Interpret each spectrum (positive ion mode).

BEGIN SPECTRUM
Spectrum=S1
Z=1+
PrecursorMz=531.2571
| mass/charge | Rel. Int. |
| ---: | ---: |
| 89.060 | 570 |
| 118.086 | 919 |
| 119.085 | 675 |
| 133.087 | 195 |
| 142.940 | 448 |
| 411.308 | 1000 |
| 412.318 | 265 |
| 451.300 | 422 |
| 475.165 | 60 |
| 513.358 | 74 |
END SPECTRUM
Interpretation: Losses from the precursor: SO3 to 451.300. Fragments with one fitting formula: 119.085 C9H11+, 118.086 C5H12NO2+, 89.060 C4H9O2+. Often a marker: 89.060 (polyethylene glycol unit); isomers are possible. No confident formula. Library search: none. Retention time: 5.8 min.

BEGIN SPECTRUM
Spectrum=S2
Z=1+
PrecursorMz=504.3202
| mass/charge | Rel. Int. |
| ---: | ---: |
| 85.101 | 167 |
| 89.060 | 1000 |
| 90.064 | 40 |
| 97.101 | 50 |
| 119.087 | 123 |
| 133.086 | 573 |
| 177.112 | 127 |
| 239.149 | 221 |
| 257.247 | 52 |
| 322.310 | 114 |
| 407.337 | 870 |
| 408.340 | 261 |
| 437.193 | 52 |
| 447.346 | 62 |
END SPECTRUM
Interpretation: Likely C12-alkyl-5-ethoxy-sulfate, CCCCCCCCCCCCOCCOCCOCCOCCOCCOS(=O)(=O)O or a close isomer (C22H46O9S, [M+NH4]+). Estimated probability 0.72. Retention time: 5.8 min.
Annotated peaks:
  85.101: C6H13+
  89.060: C4H9O2+
  97.101: C7H13+
  133.086: C6H13O3+
  177.112: C8H17O4+
  239.149: C10H23O6+
  257.247: C16H33O2+
  322.310: C21H40NO+
  407.337: C22H47O6+ loss of H3NO3S
Chance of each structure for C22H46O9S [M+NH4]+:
  C12-alkyl-5-ethoxy-sulfate, CCCCCCCCCCCCOCCOCCOCCOCCOCCOS(=O)(=O)O (72%)
  none of these (28%)

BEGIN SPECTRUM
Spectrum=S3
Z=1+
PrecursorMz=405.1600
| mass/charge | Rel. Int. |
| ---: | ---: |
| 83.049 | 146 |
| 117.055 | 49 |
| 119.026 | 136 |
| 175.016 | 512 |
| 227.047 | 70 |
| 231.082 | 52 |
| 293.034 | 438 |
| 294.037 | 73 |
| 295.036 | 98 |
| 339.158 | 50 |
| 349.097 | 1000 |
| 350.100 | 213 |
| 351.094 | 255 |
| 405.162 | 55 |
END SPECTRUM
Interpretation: Losses from the precursor: C4H8 to 349.097. Fragments with one fitting formula: 83.049 C5H7O+. No confident formula. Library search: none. Retention time: 5.8 min.

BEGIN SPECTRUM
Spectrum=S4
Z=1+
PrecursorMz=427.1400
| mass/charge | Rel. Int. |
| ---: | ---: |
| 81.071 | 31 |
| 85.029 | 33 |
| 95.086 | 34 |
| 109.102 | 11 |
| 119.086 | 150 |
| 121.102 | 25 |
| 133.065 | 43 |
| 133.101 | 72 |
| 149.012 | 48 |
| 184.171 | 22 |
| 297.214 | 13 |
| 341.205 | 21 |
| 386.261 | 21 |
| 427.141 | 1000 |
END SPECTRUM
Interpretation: Fragments with one fitting formula: 133.101 C10H13+, 119.086 C9H11+, 95.086 C7H11+, 85.029 C4H5O2+, 81.071 C6H9+. No confident formula. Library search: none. Retention time: 5.9 min.

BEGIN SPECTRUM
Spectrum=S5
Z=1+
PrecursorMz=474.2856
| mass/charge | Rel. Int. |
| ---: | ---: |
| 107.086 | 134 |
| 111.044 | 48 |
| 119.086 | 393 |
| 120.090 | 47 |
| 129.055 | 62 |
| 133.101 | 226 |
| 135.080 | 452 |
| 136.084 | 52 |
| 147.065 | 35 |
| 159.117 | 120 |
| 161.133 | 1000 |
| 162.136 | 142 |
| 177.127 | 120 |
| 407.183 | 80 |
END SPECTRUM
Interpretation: C27H40NO6+; most likely C27H36O6 as [M+NH4]+. No structure assigned. Estimated probability 0.82. Retention time: 5.9 min.
Annotated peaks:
  107.086: C8H11+
  111.044: C6H7O2+
  119.086: C9H11+
  129.055: C6H9O3+
  133.101: C10H13+
  135.080: C9H11O+
  159.117: C12H15+
  161.133: C12H17+
  177.127: C12H17O+

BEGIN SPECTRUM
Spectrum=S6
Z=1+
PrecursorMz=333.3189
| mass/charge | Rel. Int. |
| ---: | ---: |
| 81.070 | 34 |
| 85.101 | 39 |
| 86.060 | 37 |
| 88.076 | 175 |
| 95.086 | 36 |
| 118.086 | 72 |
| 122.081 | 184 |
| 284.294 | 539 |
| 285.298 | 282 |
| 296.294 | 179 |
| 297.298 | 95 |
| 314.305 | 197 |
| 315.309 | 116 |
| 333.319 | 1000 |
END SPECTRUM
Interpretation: Losses from the precursor: H2O to 315.309, 2 H2O to 297.298. Fragments with one fitting formula: 122.081 C4H12NO3+, 118.086 C5H12NO2+, 95.086 C7H11+, 88.076 C4H10NO+, 86.060 C4H8NO+, 85.101 C6H13+, 81.070 C6H9+. No confident formula. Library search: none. Retention time: 5.9 min.

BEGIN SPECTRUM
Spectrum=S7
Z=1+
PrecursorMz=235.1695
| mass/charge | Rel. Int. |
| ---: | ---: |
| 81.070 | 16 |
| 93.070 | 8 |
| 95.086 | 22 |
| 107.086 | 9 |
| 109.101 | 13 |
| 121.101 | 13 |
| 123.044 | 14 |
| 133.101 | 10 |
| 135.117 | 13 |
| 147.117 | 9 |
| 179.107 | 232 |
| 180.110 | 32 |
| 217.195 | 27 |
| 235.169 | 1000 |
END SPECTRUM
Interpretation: [M+H]+ of C15H22O2, probably 3,5-Ditert-butyl-4-hydroxybenzaldehyde, CC(C)(C)c1cc(C=O)cc(C(C)(C)C)c1O. Estimated probability 0.86. Retention time: 5.9 min.
Annotated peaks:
  81.070: C6H9+
  95.086: C7H11+
  109.101: C8H13+
  123.044: C7H7O2+
  133.101: C10H13+
  179.107: C11H15O2+ from *c1cc(C=O)cc(C(C)(C)C)c1O
  235.169: C15H23O2+ precursor
Chance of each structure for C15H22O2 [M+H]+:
  3,5-Ditert-butyl-4-hydroxybenzaldehyde, CC(C)(C)c1cc(C=O)cc(C(C)(C)C)c1O (86%)
  3,5-Di-tert-butylsalicylaldehyde, CC(C)(C)c1cc(C=O)c(O)c(C(C)(C)C)c1 (5%)
  none of these (9%)

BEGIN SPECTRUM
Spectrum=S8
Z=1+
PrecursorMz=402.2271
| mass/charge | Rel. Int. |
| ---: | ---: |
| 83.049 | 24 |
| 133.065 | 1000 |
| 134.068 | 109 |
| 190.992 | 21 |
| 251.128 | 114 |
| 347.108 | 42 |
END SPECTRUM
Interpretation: Ion formula probably C23H32NO5+. Estimated probability 0.63. Retention time: 5.9 min.
Annotated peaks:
  133.065: C9H9O+
  251.128: C14H19O4+

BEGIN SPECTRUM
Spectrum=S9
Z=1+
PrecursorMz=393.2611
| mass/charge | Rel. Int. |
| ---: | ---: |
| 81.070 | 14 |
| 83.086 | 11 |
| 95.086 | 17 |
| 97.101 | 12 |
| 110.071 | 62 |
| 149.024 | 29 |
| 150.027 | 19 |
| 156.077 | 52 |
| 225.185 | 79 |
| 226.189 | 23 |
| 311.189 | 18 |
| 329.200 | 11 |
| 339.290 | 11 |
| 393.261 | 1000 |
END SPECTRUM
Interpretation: Ion formula probably C21H38NaO5+. This ion alone may not settle the call. Retention time: 5.9 min.

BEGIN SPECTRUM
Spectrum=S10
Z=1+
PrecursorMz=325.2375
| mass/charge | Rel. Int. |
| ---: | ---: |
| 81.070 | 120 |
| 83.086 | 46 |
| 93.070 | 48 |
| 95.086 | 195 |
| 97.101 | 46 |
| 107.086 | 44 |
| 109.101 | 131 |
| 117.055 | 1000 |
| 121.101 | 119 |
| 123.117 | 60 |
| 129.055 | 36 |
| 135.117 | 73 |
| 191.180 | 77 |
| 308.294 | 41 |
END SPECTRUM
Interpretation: Ion formula probably C19H33O4+. Retention time: 6.0 min.
Annotated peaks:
  81.070: C6H9+
  83.086: C6H11+
  93.070: C7H9+
  95.086: C7H11+
  97.101: C7H13+
  107.086: C8H11+
  109.101: C8H13+
  117.055: C5H9O3+
  191.180: C14H23+

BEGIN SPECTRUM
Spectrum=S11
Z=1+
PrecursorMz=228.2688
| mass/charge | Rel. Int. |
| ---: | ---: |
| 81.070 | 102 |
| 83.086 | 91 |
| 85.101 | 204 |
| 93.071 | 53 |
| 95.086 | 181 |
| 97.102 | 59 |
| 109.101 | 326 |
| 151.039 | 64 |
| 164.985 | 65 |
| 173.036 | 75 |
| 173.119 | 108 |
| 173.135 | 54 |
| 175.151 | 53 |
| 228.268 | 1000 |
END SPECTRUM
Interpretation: Composition C15H34N+; not identified further. Retention time: 6.0 min.

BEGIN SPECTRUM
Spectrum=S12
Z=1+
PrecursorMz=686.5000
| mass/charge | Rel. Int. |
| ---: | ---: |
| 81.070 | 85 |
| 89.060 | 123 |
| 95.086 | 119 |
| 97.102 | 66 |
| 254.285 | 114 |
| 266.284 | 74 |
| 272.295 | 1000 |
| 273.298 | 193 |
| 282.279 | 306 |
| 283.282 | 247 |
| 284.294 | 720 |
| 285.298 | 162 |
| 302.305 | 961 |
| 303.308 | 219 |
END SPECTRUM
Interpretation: Tentative formulas, best first: C41H68NO7+ 0.51. The first would be C41H67NO7 as [M+H]+. If C41H68NO7+: main product ions: 302.305 C18H40NO2+, 284.294 C18H38NO+, 282.279 C18H36NO+, 272.295 C17H38NO+, 266.284 C18H36N+, 254.285 C17H36N+, 95.086 C7H11+, 81.070 C6H9+. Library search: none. Retention time: 6.0 min.

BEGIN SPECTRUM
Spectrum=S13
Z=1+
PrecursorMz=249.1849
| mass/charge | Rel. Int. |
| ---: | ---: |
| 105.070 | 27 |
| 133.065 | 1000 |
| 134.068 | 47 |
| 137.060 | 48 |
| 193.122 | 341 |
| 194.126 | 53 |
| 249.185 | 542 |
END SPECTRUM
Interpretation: [M+H]+ of C16H24O2; best candidate, uncertain: 3',5'-Bis(tert-butyl)-4'-hydroxyacetophenone, CC(=O)c1cc(C(C)(C)C)c(O)c(C(C)(C)C)c1. Estimated probability 0.56. Retention time: 6.0 min.
Annotated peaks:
  133.065: C9H9O+
  137.060: C8H9O2+
  193.122: C12H17O2+ loss of C4H8
  249.185: C16H25O2+ precursor
Chance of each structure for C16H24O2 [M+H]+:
  3',5'-Bis(tert-butyl)-4'-hydroxyacetophenone, CC(=O)c1cc(C(C)(C)C)c(O)c(C(C)(C)C)c1 (56%)
  2,5-bis(3-methylbutyl)cyclohexa-2,5-diene-1,4-dione, CC(C)CCC1=CC(=O)C(CCC(C)C)=CC1=O (5%)
  1-(3,5-dibutyl-4-hydroxyphenyl)ethanone, CCCCc1cc(C(C)=O)cc(CCCC)c1O (3%)
  none of these (36%)

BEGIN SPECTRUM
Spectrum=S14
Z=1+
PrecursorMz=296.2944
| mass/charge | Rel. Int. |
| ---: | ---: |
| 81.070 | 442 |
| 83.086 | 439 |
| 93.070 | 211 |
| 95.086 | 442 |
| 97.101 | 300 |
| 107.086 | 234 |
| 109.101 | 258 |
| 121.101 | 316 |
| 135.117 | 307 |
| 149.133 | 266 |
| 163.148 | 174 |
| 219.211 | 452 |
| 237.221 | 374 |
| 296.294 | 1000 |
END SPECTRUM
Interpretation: Ion formula probably C19H38NO+. Estimated probability 0.76. Retention time: 6.0 min.
Annotated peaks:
  81.070: C6H9+
  83.086: C6H11+
  93.070: C7H9+
  95.086: C7H11+
  97.101: C7H13+
  107.086: C8H11+
  109.101: C8H13+
  149.133: C11H17+
  219.211: C16H27+ loss of C3H11NO
  237.221: C16H29O+ loss of C3H9N
  296.294: C19H38NO+ precursor

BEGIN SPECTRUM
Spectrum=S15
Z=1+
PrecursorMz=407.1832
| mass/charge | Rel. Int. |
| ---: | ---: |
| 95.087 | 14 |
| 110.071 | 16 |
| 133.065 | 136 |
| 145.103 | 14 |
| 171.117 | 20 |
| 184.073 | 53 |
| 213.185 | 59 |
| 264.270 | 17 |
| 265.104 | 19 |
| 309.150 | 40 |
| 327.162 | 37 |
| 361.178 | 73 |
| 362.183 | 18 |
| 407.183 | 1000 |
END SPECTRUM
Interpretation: Losses from the precursor: CH2O2 to 361.178. Fragments with one fitting formula: 171.117 C13H15+. No confident formula. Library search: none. Retention time: 6.0 min.

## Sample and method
Listed for the study as a whole: Homo sapiens, Propionibacterium acnes
MS platform: Q Exactive
Study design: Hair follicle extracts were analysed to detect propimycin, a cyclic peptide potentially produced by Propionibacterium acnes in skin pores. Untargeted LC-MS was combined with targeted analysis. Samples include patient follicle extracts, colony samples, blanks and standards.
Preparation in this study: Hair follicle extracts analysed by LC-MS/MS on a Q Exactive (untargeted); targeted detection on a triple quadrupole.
Data set: hair follicles propimycin detection
Repository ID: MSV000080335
